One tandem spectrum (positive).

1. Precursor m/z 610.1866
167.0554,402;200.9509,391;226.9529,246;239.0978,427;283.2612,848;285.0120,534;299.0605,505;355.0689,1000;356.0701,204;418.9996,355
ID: Reads as siloxane background ion. Eluted at 9.8 min.

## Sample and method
Source given for the study: animalia
Instrument: maXis
Preparation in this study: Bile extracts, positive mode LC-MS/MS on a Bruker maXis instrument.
Method: positive mode LC-MS/MS, maXis
Material: bile
Study: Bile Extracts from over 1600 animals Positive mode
